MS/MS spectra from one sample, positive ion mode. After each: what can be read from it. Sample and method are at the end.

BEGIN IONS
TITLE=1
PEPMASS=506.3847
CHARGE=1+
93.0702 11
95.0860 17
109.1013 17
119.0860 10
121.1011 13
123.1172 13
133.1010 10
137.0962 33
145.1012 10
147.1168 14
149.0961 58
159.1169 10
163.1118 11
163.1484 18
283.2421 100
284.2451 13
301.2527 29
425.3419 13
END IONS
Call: Low-mass fragments fit 163.1484 C12H19+, 163.1118 C11H15O+, 159.1169 C12H15+, 149.0961 C10H13O+, 147.1168 C11H15+, 145.1012 C11H13+, 137.0962 C9H13O+, 133.1010 C10H13+, 123.1172 C9H15+, 119.0860 C9H11+, 109.1013 C8H13+, 95.0860 C7H11+, 93.0702 C7H9+. Observed at 6.8 min.

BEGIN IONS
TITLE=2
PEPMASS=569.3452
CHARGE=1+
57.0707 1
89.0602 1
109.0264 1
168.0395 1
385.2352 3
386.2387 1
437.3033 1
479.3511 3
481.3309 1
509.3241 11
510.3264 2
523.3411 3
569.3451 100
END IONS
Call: Low-mass fragments fit 89.0602 C4H9O2+. Observed at 6.9 min.

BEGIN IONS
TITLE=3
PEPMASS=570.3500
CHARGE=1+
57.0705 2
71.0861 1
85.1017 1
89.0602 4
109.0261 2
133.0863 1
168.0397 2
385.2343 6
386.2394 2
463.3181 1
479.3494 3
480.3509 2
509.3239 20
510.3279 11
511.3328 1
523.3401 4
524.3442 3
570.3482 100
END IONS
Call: C32H50NaO7+; most likely C32H50O7 as [M+Na]+. No structure assigned. The selected precursor is its M+1 isotope peak. Observed at 6.9 min.

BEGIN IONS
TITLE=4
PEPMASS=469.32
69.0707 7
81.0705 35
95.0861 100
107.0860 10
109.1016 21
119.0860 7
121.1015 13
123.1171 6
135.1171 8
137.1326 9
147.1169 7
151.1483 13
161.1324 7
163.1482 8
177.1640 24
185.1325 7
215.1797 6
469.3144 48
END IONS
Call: Low-mass fragments fit 163.1482 C12H19+, 161.1324 C12H17+, 151.1483 C11H19+, 147.1169 C11H15+, 137.1326 C10H17+, 135.1171 C10H15+, 123.1171 C9H15+, 119.0860 C9H11+, 109.1016 C8H13+, 107.0860 C8H11+, 95.0861 C7H11+, 81.0705 C6H9+. Observed at 7.2 min.

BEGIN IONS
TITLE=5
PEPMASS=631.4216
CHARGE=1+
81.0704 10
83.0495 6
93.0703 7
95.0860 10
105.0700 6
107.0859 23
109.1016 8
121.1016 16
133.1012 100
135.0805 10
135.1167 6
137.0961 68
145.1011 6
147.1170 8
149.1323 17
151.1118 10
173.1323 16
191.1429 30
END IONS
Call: Low-mass fragments fit 173.1323 C13H17+, 151.1118 C10H15O+, 149.1323 C11H17+, 147.1170 C11H15+, 145.1011 C11H13+, 137.0961 C9H13O+, 135.1167 C10H15+, 135.0805 C9H11O+, 133.1012 C10H13+, 109.1016 C8H13+, 107.0859 C8H11+, 105.0700 C8H9+, 95.0860 C7H11+, 93.0703 C7H9+, 83.0495 C5H7O+, 81.0704 C6H9+. Observed at 7.2 min.

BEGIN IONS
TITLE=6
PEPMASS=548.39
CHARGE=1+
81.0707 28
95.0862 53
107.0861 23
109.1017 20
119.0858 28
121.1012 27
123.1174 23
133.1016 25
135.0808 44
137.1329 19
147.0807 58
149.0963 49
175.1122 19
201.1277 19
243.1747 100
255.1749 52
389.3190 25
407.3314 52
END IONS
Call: Low-mass fragments fit 149.0963 C10H13O+, 137.1329 C10H17+, 135.0808 C9H11O+, 133.1016 C10H13+, 123.1174 C9H15+, 119.0858 C9H11+, 109.1017 C8H13+, 107.0861 C8H11+, 95.0862 C7H11+. Observed at 7.3 min.

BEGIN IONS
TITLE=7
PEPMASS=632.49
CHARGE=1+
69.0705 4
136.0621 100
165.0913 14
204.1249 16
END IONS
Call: Low-mass fragments fit 165.0913 C10H13O2+, 136.0621 C5H6N5+. Often a marker: 136.0621 (protonated adenine); isomers are possible. Observed at 7.4 min.

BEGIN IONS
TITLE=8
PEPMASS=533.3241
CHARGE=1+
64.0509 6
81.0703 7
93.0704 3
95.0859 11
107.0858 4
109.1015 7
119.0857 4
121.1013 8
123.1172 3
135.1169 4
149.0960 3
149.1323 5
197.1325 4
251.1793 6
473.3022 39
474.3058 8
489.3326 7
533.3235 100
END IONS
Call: Low-mass fragments fit 149.1323 C11H17+, 149.0960 C10H13O+, 135.1169 C10H15+, 123.1172 C9H15+, 119.0857 C9H11+, 109.1015 C8H13+, 107.0858 C8H11+, 95.0859 C7H11+, 93.0704 C7H9+, 81.0703 C6H9+. Observed at 7.4 min.

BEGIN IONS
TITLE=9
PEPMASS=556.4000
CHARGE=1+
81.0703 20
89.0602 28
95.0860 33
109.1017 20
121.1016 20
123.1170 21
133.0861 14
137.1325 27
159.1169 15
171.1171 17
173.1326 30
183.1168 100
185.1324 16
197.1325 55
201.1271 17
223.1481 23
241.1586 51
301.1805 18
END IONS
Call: Low-mass fragments fit 173.1326 C13H17+, 171.1171 C13H15+, 159.1169 C12H15+, 137.1325 C10H17+, 133.0861 C6H13O3+, 123.1170 C9H15+, 109.1017 C8H13+, 95.0860 C7H11+, 89.0602 C4H9O2+, 81.0703 C6H9+. Often a marker: 89.0602 (polyethylene glycol unit); isomers are possible. Observed at 7.4 min.

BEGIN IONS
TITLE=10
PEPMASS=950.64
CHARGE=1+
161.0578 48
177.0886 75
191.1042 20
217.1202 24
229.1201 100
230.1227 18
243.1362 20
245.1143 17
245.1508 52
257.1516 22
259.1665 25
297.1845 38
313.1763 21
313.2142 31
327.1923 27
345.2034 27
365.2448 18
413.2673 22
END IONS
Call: Not annotated. Observed at 7.6 min.

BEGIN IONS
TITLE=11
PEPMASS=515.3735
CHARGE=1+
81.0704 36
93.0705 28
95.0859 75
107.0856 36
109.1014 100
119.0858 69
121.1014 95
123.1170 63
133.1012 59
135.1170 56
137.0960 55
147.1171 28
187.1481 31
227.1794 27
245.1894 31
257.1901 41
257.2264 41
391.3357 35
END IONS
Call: Low-mass fragments fit 147.1171 C11H15+, 137.0960 C9H13O+, 135.1170 C10H15+, 133.1012 C10H13+, 123.1170 C9H15+, 119.0858 C9H11+, 109.1014 C8H13+, 107.0856 C8H11+, 95.0859 C7H11+, 93.0705 C7H9+, 81.0704 C6H9+. Observed at 7.7 min.

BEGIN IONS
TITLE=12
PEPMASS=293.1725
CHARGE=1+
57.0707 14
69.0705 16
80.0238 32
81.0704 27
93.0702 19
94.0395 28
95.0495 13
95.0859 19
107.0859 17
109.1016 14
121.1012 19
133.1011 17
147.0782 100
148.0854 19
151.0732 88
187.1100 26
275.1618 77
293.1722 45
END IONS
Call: Low-mass fragments fit 109.1016 C8H13+, 107.0859 C8H11+, 95.0859 C7H11+, 95.0495 C6H7O+, 93.0702 C7H9+, 81.0704 C6H9+, 69.0705 C5H9+. Observed at 7.7 min.

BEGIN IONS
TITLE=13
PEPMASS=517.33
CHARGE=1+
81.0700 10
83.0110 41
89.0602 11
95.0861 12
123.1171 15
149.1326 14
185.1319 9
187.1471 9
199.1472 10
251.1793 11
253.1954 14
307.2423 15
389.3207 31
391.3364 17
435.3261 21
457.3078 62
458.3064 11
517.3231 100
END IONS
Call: Low-mass fragments fit 149.1326 C11H17+, 123.1171 C9H15+, 95.0861 C7H11+, 89.0602 C4H9O2+, 81.0700 C6H9+. Often a marker: 89.0602 (polyethylene glycol unit); isomers are possible. Observed at 8.1 min.

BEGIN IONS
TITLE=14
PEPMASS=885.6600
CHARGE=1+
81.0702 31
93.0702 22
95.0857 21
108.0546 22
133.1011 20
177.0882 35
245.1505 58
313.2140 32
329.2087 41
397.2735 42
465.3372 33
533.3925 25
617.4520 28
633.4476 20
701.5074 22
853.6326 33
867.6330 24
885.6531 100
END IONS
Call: Low-mass fragments fit 133.1011 C10H13+, 95.0857 C7H11+, 93.0702 C7H9+, 81.0702 C6H9+. Observed at 8.2 min.

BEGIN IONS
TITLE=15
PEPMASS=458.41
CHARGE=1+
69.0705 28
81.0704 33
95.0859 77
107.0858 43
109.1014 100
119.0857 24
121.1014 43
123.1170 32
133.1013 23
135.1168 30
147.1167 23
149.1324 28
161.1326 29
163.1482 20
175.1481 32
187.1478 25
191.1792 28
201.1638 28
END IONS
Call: Low-mass fragments fit 163.1482 C12H19+, 161.1326 C12H17+, 149.1324 C11H17+, 147.1167 C11H15+, 135.1168 C10H15+, 133.1013 C10H13+, 123.1170 C9H15+, 119.0857 C9H11+, 109.1014 C8H13+, 107.0858 C8H11+, 95.0859 C7H11+, 81.0704 C6H9+, 69.0705 C5H9+. Observed at 8.3 min.

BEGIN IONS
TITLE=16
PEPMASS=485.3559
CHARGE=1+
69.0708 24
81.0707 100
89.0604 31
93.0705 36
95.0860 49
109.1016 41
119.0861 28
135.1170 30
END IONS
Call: Low-mass fragments fit 135.1170 C10H15+, 119.0861 C9H11+, 109.1016 C8H13+, 95.0860 C7H11+, 93.0705 C7H9+, 89.0604 C4H9O2+. Often a marker: 89.0604 (polyethylene glycol unit); isomers are possible. Observed at 8.5 min.

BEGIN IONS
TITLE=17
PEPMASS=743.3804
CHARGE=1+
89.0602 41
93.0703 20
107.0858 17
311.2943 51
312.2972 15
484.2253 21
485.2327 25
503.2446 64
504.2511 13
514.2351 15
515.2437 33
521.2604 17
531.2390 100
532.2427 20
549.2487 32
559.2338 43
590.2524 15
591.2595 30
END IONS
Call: Low-mass fragments fit 107.0858 C8H11+, 93.0703 C7H9+, 89.0602 C4H9O2+. Often a marker: 89.0602 (polyethylene glycol unit); isomers are possible. Observed at 8.9 min.

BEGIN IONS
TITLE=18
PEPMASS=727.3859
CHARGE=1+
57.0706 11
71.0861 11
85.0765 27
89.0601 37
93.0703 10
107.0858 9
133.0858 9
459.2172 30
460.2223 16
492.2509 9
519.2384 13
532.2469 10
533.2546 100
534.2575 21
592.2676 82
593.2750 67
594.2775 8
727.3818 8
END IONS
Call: Low-mass fragments fit 133.0858 C6H13O3+, 107.0858 C8H11+, 93.0703 C7H9+, 89.0601 C4H9O2+, 85.0765 C4H9N2+, 71.0861 C5H11+. Often a marker: 89.0601 (polyethylene glycol unit); isomers are possible. Observed at 9.0 min.

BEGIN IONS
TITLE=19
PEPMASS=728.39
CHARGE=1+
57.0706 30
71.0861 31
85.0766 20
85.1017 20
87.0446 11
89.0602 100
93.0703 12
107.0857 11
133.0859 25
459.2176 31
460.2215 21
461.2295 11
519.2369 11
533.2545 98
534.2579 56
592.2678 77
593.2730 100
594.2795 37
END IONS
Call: Low-mass fragments fit 133.0859 C6H13O3+, 107.0857 C8H11+, 93.0703 C7H9+, 89.0602 C4H9O2+, 87.0446 C4H7O2+, 85.1017 C6H13+, 85.0766 C4H9N2+, 71.0861 C5H11+. Often a marker: 133.0859 (polyethylene glycol unit), 89.0602 (polyethylene glycol unit); isomers are possible. Observed at 9.1 min.

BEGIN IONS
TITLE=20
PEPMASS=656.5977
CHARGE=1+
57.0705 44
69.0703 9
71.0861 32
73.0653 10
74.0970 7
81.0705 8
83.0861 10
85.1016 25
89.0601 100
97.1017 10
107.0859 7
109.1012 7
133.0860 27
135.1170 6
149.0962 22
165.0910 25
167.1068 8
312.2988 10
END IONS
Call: Low-mass fragments fit 149.0962 C10H13O+, 135.1170 C10H15+, 133.0860 C6H13O3+, 109.1012 C8H13+, 107.0859 C8H11+, 97.1017 C7H13+, 89.0601 C4H9O2+, 85.1016 C6H13+, 83.0861 C6H11+, 81.0705 C6H9+, 74.0970 C4H12N+, 73.0653 C4H9O+, 71.0861 C5H11+, 69.0703 C5H9+. Often a marker: 133.0860 (polyethylene glycol unit), 89.0601 (polyethylene glycol unit); isomers are possible. Observed at 10.5 min.

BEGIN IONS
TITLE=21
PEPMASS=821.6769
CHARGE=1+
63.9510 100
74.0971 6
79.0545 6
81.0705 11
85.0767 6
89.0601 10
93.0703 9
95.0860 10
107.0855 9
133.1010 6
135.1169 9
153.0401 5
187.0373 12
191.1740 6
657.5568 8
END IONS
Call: Low-mass fragments fit 135.1169 C10H15+, 133.1010 C10H13+, 107.0855 C8H11+, 95.0860 C7H11+, 93.0703 C7H9+, 89.0601 C4H9O2+, 85.0767 C4H9N2+, 81.0705 C6H9+, 79.0545 C6H7+, 74.0971 C4H12N+. Observed at 10.6 min.

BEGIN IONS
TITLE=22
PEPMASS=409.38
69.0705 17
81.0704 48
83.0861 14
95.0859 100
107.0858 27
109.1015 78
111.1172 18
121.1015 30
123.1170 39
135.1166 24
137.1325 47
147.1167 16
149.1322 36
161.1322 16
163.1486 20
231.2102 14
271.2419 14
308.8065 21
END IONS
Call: Low-mass fragments fit 163.1486 C12H19+, 161.1322 C12H17+, 149.1322 C11H17+, 147.1167 C11H15+, 137.1325 C10H17+, 135.1166 C10H15+, 123.1170 C9H15+, 111.1172 C8H15+, 109.1015 C8H13+, 107.0858 C8H11+, 95.0859 C7H11+, 83.0861 C6H11+, 81.0704 C6H9+, 69.0705 C5H9+. Observed at 10.8 min.

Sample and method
Sample origin: Euphorbiaceae
Acquired on: Q-Exactive Plus
Preparation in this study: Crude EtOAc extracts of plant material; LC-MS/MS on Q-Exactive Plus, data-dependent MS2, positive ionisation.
Method: Q-Exactive Plus, ddMS2, positive mode
Extract: ethyl acetate
Material: plant crude extract
Setting: New Caledonia
Project: New Caledonian Euphorbiaceae part2
MassIVE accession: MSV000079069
